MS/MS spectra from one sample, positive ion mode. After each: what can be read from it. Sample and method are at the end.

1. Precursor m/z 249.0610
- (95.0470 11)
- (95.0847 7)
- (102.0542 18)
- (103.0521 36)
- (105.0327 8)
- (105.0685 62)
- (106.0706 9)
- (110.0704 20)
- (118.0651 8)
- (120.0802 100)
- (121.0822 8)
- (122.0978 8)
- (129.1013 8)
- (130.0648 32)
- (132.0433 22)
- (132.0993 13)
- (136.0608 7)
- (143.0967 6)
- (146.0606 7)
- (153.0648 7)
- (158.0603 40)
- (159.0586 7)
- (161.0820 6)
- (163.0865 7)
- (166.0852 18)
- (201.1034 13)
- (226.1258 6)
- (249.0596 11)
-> Low-mass fragments fit 130.0648 C9H8N+, 102.0542 C4H8NO2+. Retention time: 1.7 min.

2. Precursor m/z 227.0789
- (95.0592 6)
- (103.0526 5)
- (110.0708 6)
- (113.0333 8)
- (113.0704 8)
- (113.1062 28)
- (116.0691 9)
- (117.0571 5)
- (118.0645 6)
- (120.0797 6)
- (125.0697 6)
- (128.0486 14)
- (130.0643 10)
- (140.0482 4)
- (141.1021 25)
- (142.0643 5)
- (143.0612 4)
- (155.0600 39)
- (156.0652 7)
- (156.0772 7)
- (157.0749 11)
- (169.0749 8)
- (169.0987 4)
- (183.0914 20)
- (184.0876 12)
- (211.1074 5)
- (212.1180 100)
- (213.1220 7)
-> Losses from the precursor: CO2 to 183.0914. Ion formula C11H12N2NaO2+; adduct and structure open. This ion alone may not settle the call. Much of the strong signal is not assigned to this ion. Retention time: 1.7 min.

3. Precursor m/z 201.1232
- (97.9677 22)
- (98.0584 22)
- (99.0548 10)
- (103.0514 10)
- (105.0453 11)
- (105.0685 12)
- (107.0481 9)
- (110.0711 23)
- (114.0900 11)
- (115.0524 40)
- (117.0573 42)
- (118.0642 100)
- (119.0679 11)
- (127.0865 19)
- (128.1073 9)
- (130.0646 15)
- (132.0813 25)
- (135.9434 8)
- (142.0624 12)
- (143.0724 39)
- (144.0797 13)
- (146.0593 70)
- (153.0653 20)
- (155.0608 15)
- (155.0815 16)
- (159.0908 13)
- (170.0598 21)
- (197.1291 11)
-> Losses from the precursor: C2H6O to 155.0815. Ranked ion formulas (unconfirmed): C9H17N2O3+ (65% of fragment height). Retention time: 1.9 min.

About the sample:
Species: Photorhabdus or Xenorhabdus
Instrument: impact
Preparation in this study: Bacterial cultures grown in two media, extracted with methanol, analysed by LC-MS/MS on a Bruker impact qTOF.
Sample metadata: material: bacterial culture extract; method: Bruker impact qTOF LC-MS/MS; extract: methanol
Study: PhotoXeno Thai screen
